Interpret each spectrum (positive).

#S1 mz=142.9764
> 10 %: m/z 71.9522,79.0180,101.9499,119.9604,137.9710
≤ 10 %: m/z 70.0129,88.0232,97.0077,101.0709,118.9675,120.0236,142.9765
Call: Reads as inorganic or metal-containing ion. Retention time: 932 s.

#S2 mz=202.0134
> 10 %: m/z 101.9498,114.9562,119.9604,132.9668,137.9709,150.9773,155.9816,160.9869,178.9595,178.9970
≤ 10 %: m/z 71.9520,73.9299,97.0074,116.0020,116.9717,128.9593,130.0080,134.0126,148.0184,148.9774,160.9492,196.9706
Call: Reads as inorganic or metal-containing ion. Retention time: 943 s.

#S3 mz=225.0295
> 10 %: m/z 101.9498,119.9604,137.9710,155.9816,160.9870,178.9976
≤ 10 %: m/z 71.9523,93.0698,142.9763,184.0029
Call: Reads as inorganic or metal-containing ion. Retention time: 944 s.

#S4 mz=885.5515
> 10 %: m/z 547.2343 [C33H31N4O4+],579.2654,606.2481 [C35H34N4O6+•],607.2540 [C35H35N4O6+],885.5464 [C55H73N4O6+ precursor]
≤ 10 %: m/z 74.9804,220.0656,475.2111,519.2376 [C32H31N4O3+],569.7131,641.3074,815.2476
Call: Tentatively Pheophytin-b, C=Cc1c(C)c2cc3nc(c4c5[nH]c(cc6nc(cc1[nH]2)C(C=O)=C6CC)c(C)c5C(=O)C4C(=O)OC)C(CCC(=O)OCC=C(C)CCCC(C)CCCC(C)CCCC(C)C)C3C or a related isomer (C55H72N4O6, [M+H]+). Likely class: Tetrapyrroles and derivatives. Retention time: 919 s.
Possible structures for C55H72N4O6 [M+H]+ (probability): Pheophytin-b, C=Cc1c(C)c2cc3nc(c4c5[nH]c(cc6nc(cc1[nH]2)C(C=O)=C6CC)c(C)c5C(=O)C4C(=O)OC)C(CCC(=O)OCC=C(C)CCCC(C)CCCC(C)CCCC(C)C)C3C, p=66%; none of these, p=34%

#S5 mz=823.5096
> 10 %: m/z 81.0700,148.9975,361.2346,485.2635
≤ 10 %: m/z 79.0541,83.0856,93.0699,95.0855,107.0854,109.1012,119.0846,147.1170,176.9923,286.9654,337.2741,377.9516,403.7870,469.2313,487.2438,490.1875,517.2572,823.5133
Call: By mass alone: 95.0855 C7H11+, 81.0700 C6H9+. Retention time: 894 s.

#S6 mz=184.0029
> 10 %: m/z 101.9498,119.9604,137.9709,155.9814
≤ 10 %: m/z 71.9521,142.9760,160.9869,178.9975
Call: Reads as inorganic or metal-containing ion. Retention time: 931 s.

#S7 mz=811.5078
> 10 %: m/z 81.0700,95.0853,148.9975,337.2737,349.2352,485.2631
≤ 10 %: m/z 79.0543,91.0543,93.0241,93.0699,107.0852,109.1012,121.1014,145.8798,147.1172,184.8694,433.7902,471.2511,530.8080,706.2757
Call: By mass alone: 95.0853 C7H11+, 93.0699 C7H9+, 81.0700 C6H9+. Retention time: 886 s.

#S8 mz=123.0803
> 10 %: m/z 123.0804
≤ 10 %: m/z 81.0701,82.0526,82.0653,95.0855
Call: Ion formula probably C8H11O+. Retention time: 914 s.

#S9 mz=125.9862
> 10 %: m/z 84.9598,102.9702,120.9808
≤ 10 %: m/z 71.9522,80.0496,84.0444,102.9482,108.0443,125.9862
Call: Likely calcium adduct ion: CaC3H4NO2+. Retention time: 933 s.

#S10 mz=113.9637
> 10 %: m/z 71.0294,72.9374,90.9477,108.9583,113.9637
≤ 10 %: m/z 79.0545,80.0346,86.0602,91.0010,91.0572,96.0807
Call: Likely iron adduct ion: FeC2H4NO+. Retention time: 942 s.

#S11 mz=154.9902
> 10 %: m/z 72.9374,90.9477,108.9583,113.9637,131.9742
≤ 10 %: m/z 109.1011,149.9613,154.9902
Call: Reads as inorganic or metal-containing ion. Retention time: 940 s.

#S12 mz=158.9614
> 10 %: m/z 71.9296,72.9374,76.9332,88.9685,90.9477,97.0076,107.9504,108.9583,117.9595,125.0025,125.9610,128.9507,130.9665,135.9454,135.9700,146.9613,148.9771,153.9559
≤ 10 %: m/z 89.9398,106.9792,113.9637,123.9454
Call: Reads as inorganic or metal-containing ion. Retention time: 933 s.

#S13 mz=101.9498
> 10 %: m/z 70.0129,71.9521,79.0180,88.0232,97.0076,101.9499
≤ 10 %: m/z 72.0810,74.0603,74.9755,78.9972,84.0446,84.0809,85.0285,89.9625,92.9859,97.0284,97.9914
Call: Not annotated. Retention time: 935 s.

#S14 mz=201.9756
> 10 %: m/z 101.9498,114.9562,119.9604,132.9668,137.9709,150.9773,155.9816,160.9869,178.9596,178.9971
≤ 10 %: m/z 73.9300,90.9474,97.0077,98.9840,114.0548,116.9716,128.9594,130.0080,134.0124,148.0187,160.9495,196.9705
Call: Reads as inorganic or metal-containing ion. Retention time: 940 s.

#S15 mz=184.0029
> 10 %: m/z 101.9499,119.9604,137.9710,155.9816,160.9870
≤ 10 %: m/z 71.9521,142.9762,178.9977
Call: Reads as inorganic or metal-containing ion. Retention time: 941 s.

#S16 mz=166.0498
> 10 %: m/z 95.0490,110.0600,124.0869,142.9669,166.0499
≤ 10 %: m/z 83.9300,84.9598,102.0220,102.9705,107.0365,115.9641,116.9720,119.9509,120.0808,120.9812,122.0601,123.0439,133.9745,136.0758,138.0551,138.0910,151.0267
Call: Ion formula probably C8H8NO3+. Retention time: 938 s.

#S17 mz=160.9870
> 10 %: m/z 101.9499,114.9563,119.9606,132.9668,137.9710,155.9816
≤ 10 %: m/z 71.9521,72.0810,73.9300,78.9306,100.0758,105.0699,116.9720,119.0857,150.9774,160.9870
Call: Reads as inorganic or metal-containing ion. Retention time: 932 s.

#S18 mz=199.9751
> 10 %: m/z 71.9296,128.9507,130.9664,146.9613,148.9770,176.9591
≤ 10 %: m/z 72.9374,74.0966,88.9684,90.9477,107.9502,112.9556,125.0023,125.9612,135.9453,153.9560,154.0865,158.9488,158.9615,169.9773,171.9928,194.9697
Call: Reads as inorganic or metal-containing ion. Retention time: 938 s.

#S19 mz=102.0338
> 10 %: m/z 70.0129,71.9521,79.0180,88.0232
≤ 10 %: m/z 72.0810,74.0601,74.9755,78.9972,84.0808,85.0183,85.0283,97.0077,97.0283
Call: No annotation. Retention time: 932 s.

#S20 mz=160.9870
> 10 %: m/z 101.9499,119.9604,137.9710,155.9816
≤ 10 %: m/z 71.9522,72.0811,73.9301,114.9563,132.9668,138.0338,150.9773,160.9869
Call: Reads as inorganic or metal-containing ion. Retention time: 942 s.

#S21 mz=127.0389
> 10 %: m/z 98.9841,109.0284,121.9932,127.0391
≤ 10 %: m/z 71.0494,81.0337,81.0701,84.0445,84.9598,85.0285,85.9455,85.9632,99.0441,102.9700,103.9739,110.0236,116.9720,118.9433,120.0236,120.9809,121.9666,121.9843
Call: Ion formula C6H7O3+; adduct and structure open. This scan alone may not settle the call. Retention time: 937 s.

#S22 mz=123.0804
> 10 %: m/z 123.0805 [C8H11O+ precursor]
≤ 10 %: m/z 81.0700 [C6H9+],95.0855 [C7H11+]
Call: Likely formula C8H10O ([M+H]+, ion C8H11O+). Retention time: 879 s.

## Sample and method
Source: Solanum lycopersicum
Mass spectrometer: Q Exactive
Method: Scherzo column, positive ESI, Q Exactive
Extract: methanol-water (1:1)
Material: Seedling
Time: 48h
Data set: Tomato Endophyte Positive Mode
Repository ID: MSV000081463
